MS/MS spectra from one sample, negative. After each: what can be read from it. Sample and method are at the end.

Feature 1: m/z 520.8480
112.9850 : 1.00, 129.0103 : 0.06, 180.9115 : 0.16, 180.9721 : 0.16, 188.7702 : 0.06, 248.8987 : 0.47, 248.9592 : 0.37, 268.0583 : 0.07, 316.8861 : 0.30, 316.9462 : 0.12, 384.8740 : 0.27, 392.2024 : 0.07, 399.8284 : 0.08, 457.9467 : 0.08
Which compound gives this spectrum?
Likely inorganic or metal-containing ion. Estimated probability 0.80. The spectrum may be mixed. Observed at 0.9 min. Energy setting: 35.

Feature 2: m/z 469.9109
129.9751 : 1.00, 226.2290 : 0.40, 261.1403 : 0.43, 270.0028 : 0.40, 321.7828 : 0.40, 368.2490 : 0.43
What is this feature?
Probably not a sample metabolite as such: salt cluster ion, C6H6NO15Na6-. This scan alone may not settle the call. Estimated probability 0.73. Observed at 0.9 min. Energy setting: 35.

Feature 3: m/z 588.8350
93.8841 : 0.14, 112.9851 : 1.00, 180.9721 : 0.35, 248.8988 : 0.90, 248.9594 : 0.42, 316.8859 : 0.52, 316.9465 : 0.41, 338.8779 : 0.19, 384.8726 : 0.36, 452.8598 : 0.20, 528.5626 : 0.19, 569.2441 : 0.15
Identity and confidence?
Likely inorganic or metal-containing ion. Estimated probability 0.80. The spectrum may be mixed. Observed at 0.9 min. Energy setting: 35.

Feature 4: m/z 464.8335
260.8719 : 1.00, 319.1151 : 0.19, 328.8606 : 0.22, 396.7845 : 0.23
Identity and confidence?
Likely inorganic or metal-containing ion. Estimated probability 0.65. Observed at 0.9 min. Energy setting: 35.

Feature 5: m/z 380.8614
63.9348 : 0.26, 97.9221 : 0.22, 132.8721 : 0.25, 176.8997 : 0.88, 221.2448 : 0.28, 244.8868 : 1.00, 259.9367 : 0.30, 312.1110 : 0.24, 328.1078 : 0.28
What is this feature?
Likely inorganic or metal-containing ion. Estimated probability 0.65. The spectrum may be mixed. Observed at 0.9 min. Energy setting: 35.

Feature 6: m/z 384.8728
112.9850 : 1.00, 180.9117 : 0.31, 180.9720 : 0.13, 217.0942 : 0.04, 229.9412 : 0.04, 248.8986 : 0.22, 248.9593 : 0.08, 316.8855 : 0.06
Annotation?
Likely inorganic or metal-containing ion. Estimated probability 0.80. The spectrum may be mixed. Observed at 0.9 min. Energy setting: 35.

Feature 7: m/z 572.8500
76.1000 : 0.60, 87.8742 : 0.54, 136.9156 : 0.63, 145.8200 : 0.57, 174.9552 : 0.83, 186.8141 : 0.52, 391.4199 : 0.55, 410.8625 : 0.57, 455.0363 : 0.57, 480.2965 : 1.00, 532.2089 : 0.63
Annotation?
Likely inorganic or metal-containing ion. This scan alone may not settle the call. Estimated probability 0.78. Observed at 1.0 min. Energy setting: 35.

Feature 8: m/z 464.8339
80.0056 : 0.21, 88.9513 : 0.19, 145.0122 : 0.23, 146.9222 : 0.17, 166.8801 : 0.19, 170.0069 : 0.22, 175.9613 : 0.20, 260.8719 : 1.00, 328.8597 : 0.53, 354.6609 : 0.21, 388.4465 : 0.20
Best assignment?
Likely inorganic or metal-containing ion. Estimated probability 0.65. The spectrum may be mixed. Observed at 0.9 min. Energy setting: 35.

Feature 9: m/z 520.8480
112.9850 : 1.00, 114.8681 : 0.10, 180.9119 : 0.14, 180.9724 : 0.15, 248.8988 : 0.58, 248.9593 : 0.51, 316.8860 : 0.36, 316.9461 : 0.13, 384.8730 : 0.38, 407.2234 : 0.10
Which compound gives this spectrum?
Likely inorganic or metal-containing ion. Estimated probability 0.80. The spectrum may be mixed. Observed at 0.9 min. Energy setting: 35.

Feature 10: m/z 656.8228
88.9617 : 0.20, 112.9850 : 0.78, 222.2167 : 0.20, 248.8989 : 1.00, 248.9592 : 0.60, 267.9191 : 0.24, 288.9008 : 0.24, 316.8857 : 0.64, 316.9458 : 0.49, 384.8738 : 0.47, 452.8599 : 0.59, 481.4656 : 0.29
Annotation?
Likely inorganic or metal-containing ion. Estimated probability 0.80. Observed at 0.9 min. Energy setting: 35.

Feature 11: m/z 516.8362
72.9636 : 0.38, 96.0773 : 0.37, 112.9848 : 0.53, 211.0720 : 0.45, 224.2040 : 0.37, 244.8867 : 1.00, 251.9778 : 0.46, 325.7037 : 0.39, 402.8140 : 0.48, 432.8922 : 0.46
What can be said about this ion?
Likely inorganic or metal-containing ion. Estimated probability 0.65. The spectrum may be mixed. Observed at 0.9 min. Energy setting: 35.

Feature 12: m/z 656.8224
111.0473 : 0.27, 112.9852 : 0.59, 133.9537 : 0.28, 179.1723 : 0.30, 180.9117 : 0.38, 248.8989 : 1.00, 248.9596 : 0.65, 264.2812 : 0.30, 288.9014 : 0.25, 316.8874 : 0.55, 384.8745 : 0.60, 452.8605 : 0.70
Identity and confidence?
Likely inorganic or metal-containing ion. Estimated probability 0.80. Observed at 0.9 min. Energy setting: 35.

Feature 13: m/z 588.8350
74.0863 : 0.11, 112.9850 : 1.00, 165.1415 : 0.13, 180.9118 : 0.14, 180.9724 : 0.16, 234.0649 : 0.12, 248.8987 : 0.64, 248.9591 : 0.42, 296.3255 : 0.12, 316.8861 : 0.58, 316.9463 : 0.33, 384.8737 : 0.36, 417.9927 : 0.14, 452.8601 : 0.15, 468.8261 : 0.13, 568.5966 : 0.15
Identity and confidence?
Likely inorganic or metal-containing ion. Estimated probability 0.80. The spectrum may be mixed. Observed at 0.9 min. Energy setting: 35.

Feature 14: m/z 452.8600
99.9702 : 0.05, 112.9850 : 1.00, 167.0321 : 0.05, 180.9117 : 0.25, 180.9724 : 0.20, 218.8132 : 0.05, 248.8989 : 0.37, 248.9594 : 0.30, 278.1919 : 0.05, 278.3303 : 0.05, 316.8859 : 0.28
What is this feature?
Likely inorganic or metal-containing ion. Estimated probability 0.80. The spectrum may be mixed. Observed at 0.9 min. Energy setting: 35.

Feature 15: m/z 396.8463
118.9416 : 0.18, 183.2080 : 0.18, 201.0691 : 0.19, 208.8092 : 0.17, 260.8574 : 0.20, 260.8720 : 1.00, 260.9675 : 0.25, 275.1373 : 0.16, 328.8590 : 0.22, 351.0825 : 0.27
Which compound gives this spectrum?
Likely inorganic or metal-containing ion. Estimated probability 0.65. Observed at 0.9 min. Energy setting: 35.

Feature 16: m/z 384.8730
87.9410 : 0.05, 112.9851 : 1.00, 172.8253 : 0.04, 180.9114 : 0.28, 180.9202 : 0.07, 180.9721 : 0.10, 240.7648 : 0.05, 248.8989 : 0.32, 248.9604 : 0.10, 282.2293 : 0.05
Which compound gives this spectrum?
Likely inorganic or metal-containing ion. Estimated probability 0.80. The spectrum may be mixed. Observed at 0.9 min. Energy setting: 35.

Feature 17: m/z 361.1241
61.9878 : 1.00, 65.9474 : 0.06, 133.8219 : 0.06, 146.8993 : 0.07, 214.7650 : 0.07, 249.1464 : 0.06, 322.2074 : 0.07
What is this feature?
Formula candidates: C14H21N2O9- (40% of fragment height). Observed at 1.0 min. Energy setting: 35.

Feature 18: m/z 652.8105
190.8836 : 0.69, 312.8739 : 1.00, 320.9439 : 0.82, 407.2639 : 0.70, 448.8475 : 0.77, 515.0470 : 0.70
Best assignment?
Likely inorganic or metal-containing ion. Estimated probability 0.65. Observed at 0.9 min. Energy setting: 35.

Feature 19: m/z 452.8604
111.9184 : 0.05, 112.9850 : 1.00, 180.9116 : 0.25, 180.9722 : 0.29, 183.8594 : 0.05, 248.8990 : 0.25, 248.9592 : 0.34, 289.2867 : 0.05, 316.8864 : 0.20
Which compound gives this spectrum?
Likely inorganic or metal-containing ion. Estimated probability 0.80. The spectrum may be mixed. Observed at 0.9 min. Energy setting: 35.

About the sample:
Sample origin: Homo sapiens
Acquired on: Obitrap ID-X Tribrid
Clinical group: deceased body donor
Decomposition stage: Skeletonised
Time: 872 days post-mortem
Method: HILIC, negative ESI, metabolomics
Material: tibial bone
Data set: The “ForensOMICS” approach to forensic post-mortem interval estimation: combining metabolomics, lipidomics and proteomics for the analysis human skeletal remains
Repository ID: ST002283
